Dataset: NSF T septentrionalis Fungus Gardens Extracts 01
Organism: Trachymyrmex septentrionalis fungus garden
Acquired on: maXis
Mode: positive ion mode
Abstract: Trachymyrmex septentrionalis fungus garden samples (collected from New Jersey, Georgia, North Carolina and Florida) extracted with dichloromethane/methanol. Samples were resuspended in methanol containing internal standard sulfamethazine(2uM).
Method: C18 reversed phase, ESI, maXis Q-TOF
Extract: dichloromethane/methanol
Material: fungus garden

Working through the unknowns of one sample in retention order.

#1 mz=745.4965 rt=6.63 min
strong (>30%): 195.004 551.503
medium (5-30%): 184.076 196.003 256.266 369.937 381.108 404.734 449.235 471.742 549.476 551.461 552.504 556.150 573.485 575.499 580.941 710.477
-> Tentative composition C38H75NaO10P+.

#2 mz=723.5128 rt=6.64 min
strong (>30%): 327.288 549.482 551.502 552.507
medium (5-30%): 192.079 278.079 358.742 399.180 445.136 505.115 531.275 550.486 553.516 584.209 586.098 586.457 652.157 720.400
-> Tentative composition C38H76O10P+. This scan alone may not settle the call.

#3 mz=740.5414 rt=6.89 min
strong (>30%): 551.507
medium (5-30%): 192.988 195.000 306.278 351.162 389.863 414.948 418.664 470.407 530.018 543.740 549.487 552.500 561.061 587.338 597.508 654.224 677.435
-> Tentative composition C38H79NO10P+.

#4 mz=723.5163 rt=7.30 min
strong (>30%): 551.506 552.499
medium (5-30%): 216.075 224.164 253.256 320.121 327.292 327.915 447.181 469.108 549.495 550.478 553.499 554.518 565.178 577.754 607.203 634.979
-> The ion is C38H76O10P+. This scan alone may not settle the call.

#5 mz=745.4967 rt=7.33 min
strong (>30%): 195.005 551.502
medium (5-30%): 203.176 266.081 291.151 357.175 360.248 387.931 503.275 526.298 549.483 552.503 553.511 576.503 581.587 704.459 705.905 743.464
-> Tentative composition C38H75NaO10P+.

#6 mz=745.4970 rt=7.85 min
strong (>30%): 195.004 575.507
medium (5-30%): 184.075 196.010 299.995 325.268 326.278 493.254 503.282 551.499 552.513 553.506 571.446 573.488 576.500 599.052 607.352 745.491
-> C38H75NaO10P+; most likely C38H75O10P as [M+Na]+. No structure assigned. Likely class: Glycerophospholipids.

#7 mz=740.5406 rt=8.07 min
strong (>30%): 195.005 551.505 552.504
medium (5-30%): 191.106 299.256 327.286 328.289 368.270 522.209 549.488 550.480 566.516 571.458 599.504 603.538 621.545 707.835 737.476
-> Tentative composition C38H79NO10P+.

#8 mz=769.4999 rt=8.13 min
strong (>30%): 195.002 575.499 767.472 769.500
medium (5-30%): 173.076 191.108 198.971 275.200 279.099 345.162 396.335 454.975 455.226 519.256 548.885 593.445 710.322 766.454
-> Tentative composition C40H75NaO10P+.
